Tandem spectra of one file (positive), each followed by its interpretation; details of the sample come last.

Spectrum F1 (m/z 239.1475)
45.034 = 100 C2H5O+, 57.033 = 8 C3H5O+, 87.043 = 5 C4H7O2+, 89.059 = 56 C4H9O2+, 98.042 = 8, 123.077 = 4, 125.058 = 9 C7H9O2+, 125.092 = 8, 125.129 = 7, 147.115 = 10, 152.097 = 7, 169.974 = 9
-> [M+H]+ of C10H22O6; best candidate, uncertain: pentaethylene glycol, OCCOCCOCCOCCOCCO. Likely class: Organooxygen compounds.
Structure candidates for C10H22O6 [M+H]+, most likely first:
- 0.58 pentaethylene glycol, OCCOCCOCCOCCOCCO
- 0.42 none of these

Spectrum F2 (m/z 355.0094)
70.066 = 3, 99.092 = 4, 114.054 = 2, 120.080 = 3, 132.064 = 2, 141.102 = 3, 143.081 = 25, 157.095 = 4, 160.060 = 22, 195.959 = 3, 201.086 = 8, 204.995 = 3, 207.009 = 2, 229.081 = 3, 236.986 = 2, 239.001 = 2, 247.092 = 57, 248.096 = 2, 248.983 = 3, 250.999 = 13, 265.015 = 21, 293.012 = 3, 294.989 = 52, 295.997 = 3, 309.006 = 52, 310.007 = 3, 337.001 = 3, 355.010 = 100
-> Ranked ion formulas (unconfirmed): C9H11BrF3N6O+, score 0.51. The first would be C9H10BrF3N6O as [M+H]+. Under C9H11BrF3N6O+: fragment formulas: 337.001 C9H9BrF3N6+, 295.997 C7H9BrF2N5O+, 293.012 C7H11BrFN6O+, 247.092 C8H10F3N6+, 239.001 C7H10BrF2N2+, 160.060 C7H6N5+, 99.092 C5H11N2+, 70.066 C4H8N+.

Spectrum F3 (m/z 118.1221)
44.050 = 37 C2H6N+, 45.034 = 21 C2H5O+, 46.066 = 5 C2H8N+, 58.065 = 76 C3H8N+, 59.074 = 100, 72.081 = 23 C4H10N+, 74.097 = 11 C4H12N+, 86.096 = 4 C5H12N+, 100.112 = 24 C6H14N+, 118.121 = 11 C6H16NO+ precursor
-> [M+H]+ of C6H15NO, probably N,N-Diethylethanolamine, CCN(CC)CCO. Likely class: Organonitrogen compounds.
Structure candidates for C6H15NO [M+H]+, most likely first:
- 0.80 N,N-Diethylethanolamine, CCN(CC)CCO
- 0.20 none of these

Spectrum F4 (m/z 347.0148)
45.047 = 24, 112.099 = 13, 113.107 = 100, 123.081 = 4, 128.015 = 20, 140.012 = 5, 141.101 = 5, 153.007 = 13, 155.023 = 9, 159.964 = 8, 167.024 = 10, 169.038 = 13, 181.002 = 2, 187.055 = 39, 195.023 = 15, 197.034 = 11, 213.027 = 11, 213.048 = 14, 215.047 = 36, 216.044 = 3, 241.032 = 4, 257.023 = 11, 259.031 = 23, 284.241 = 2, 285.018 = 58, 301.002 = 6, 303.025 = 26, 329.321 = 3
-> Losses from the precursor: CO2 to 303.025. Small ions: 113.107 C6H13N2+.

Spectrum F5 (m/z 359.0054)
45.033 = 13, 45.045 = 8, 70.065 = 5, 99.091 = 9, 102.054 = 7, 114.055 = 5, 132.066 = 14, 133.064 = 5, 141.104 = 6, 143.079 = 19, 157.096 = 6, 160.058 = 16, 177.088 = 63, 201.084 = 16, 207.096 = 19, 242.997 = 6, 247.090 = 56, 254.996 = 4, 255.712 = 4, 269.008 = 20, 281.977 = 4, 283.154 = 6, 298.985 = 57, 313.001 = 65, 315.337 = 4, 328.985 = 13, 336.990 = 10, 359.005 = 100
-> Losses from the precursor: CH2O2 to 313.001, C2H4O2 to 298.985. Small ions: 141.104 C7H13N2O+, 114.055 C5H8NO2+, 102.054 C4H8NO2+, 99.091 C5H11N2+, 70.065 C4H8N+, 45.033 C2H5O+.

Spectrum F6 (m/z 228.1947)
55.054 = 77 C4H7+, 57.069 = 17 C4H9+, 67.055 = 29 C5H7+, 69.071 = 56 C5H9+, 81.069 = 100 C6H9+, 93.068 = 23, 95.084 = 55, 97.101 = 79 C7H13+, 99.079 = 19 C6H11O+, 109.097 = 22
-> Ion C13H26NO2+, likely [M+NH4]+ of C13H22O2; structure open.

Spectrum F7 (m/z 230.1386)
82.946 = 3, 84.081 = 13 C5H10N+, 84.961 = 6, 107.061 = 6 C6H7N2+, 124.088 = 27 C6H10N3+, 124.120 = 1, 126.844 = 1, 148.087 = 4 C8H10N3+, 149.079 = 2, 157.064 = 3, 172.086 = 5 C10H10N3+, 189.113 = 22 C10H13N4+, 189.157 = 1, 230.140 = 100 C12H16N5+ precursor
-> Best ion formula, uncertain: C12H16N5+. The call may need more than this one scan.

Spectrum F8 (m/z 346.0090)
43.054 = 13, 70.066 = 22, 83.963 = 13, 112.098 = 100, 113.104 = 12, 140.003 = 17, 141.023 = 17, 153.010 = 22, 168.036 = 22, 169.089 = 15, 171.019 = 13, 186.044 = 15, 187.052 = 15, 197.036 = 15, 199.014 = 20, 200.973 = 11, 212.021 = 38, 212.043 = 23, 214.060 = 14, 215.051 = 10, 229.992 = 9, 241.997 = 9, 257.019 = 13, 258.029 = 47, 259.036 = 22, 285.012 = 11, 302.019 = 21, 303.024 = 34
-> Losses from the precursor: CO2 to 302.019. Small ions: 70.066 C4H8N+, 43.054 C3H7+.

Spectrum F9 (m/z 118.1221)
44.050 = 14 C2H6N+, 45.034 = 12 C2H5O+, 58.066 = 75 C3H8N+, 59.073 = 100, 72.080 = 13 C4H10N+, 74.097 = 13 C4H12N+, 100.112 = 11 C6H14N+, 118.122 = 11 C6H16NO+ precursor
-> [M+H]+ of C6H15NO, probably N,N-Diethylethanolamine, CCN(CC)CCO. Likely class: Organonitrogen compounds.
Structure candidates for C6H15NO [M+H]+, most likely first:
- 0.80 N,N-Diethylethanolamine, CCN(CC)CCO
- 0.20 none of these

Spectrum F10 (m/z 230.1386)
42.034 = 20 C2H4N+, 43.052 = 2, 44.051 = 16 C2H6N+, 44.071 = 1, 58.064 = 4 C3H8N+, 100.954 = 5, 107.060 = 4 C6H7N2+, 124.086 = 38 C6H10N3+, 124.137 = 1, 129.954 = 2, 149.080 = 11, 189.115 = 7, 230.139 = 100 C12H16N5+ precursor
-> Best ion formula, uncertain: C12H16N5+. Likely class: Diazines.

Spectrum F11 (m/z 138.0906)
56.051 = 10, 68.057 = 16, 79.055 = 26 C6H7+, 94.064 = 2, 95.074 = 3, 103.052 = 10, 106.078 = 9, 117.054 = 13, 120.083 = 7, 121.089 = 69, 123.064 = 16, 138.091 = 100 C8H12NO+ precursor
-> Ion C8H12NO+, likely [M+H]+ of C8H11NO; structure open. A better scan would help confirm this.

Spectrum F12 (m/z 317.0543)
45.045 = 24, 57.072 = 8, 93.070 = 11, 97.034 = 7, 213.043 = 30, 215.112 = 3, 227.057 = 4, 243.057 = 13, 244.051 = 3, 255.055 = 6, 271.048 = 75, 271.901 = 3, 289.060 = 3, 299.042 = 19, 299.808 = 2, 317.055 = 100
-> Ranked ion formulas (unconfirmed): C10H13N4O6S+, score 0.52. The first would be C10H12N4O6S as [M+H]+. Under C10H13N4O6S+: fragment formulas: 299.042 C10H11N4O5S+, 289.060 C9H13N4O5S+, 271.048 C9H11N4O4S+, 255.055 C9H11N4O3S+, 93.070 C7H9+. Losses from the precursor: CH2O2 to 271.048, C2H2O3 to 243.057.

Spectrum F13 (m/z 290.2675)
56.049 = 9 C3H6N+, 58.066 = 36 C3H8N+, 74.059 = 16 C3H8NO+, 88.072 = 13, 94.865 = 4, 115.055 = 8, 154.016 = 5, 160.057 = 9, 172.081 = 3, 217.103 = 11, 242.246 = 100 C15H32NO+, 242.879 = 3, 242.973 = 4, 290.268 = 85 C16H36NO3+ precursor
-> Tentatively N,N-bis(2-hydroxyethyl)dodecan-1-amine oxide, CCCCCCCCCCCC[N+]([O-])(CCO)CCO or a related isomer (C16H35NO3, [M+H]+). Likely class: Organonitrogen compounds.
Structure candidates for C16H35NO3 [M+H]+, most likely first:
- 0.65 N,N-bis(2-hydroxyethyl)dodecan-1-amine oxide, CCCCCCCCCCCC[N+]([O-])(CCO)CCO
- 0.35 none of these

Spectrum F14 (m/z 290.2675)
57.069 = 5 C4H9+, 58.065 = 11 C3H8N+, 71.087 = 18 C5H11+, 81.069 = 9 C6H9+, 85.028 = 1, 98.974 = 6, 99.090 = 6, 109.060 = 1, 122.083 = 19, 242.247 = 44 C15H32NO+, 245.052 = 1, 246.114 = 3, 247.005 = 3, 272.254 = 3, 290.267 = 100 C16H36NO3+ precursor
-> Composition C16H36NO3+; not identified further.
Structure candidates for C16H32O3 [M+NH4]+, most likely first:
- 0.22 hydroxyhexadecanoate, CCCCCCCCCCCCCCC(O)C(=O)O
- 0.78 none of these

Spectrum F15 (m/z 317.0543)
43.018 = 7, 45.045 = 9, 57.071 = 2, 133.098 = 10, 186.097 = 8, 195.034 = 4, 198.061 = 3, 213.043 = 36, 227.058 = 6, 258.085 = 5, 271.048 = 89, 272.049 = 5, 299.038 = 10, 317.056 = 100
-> Ranked ion formulas (unconfirmed): C13H14N2NaO4S+, score 0.09. Losses from the precursor: CH2O2 to 271.048. Small ions: 43.018 C2H3O+.

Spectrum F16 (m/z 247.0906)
42.034 = 19 C2H4N+, 43.055 = 3, 56.051 = 5 C3H6N+, 74.060 = 6 C3H8NO+, 86.059 = 8 C4H8NO+, 88.038 = 11 C3H6NO2+, 97.073 = 10, 99.091 = 7 C5H11N2+, 102.056 = 13 C4H8NO2+, 114.054 = 14 C5H8NO2+, 116.070 = 5 C5H10NO2+, 124.087 = 38, 132.065 = 100 C5H10NO3+, 160.060 = 51 C6H10NO4+, 188.077 = 17, 229.142 = 10
-> Ion C9H15N2O6+, likely [M+H]+ of C9H14N2O6; structure open. Likely class: Carboxylic acids and derivatives.
Structure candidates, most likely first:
- 0.17 O=C(O)CN(CO)CCN(CC(=O)O)CC(=O)O as [M+H-H2O]+
- 0.11 O=C(O)CN(CCN1COC(=O)C1)CC(=O)O as [M+H]+ (in silico)
- 0.04 C=[N+](CCN(CC(=O)O)CC(=O)O)CC(=O)O as [M]+
- 0.68 none of these

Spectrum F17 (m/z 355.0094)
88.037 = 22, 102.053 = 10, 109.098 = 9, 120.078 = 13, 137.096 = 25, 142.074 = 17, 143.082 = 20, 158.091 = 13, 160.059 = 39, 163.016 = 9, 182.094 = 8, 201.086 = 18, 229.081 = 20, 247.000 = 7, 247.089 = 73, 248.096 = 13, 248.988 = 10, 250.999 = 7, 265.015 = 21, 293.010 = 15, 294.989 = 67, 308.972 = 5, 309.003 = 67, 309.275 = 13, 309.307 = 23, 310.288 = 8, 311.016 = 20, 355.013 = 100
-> Losses from the precursor: CH2O2 to 309.003, C2H4O2 to 294.989. Small ions: 102.053 C4H8NO2+.

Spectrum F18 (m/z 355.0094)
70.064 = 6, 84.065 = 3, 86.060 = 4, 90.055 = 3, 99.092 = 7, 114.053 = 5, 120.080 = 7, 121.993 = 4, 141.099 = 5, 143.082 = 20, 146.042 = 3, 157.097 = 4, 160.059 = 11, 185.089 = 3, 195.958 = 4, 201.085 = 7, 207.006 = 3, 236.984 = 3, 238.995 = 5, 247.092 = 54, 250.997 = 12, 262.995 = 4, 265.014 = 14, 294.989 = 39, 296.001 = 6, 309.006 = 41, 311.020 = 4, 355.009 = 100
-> Losses from the precursor: CH2O2 to 309.006, C2H4O2 to 294.989. Small ions: 99.092 C5H11N2+, 90.055 C3H8NO2+, 86.060 C4H8NO+, 70.064 C4H8N+.

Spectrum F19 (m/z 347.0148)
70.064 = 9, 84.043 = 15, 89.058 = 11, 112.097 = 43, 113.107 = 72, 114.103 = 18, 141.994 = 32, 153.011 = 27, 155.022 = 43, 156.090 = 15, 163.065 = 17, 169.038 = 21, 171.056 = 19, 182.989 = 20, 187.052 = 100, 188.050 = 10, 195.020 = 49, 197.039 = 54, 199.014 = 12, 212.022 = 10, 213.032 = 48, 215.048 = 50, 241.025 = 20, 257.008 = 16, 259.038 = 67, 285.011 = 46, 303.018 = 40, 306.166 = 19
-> Small ions: 113.107 C6H13N2+, 89.058 C4H9O2+, 70.064 C4H8N+.

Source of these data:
Source: Homo sapiens
Acquired on: 6545 Q-TOF LC/MS
Study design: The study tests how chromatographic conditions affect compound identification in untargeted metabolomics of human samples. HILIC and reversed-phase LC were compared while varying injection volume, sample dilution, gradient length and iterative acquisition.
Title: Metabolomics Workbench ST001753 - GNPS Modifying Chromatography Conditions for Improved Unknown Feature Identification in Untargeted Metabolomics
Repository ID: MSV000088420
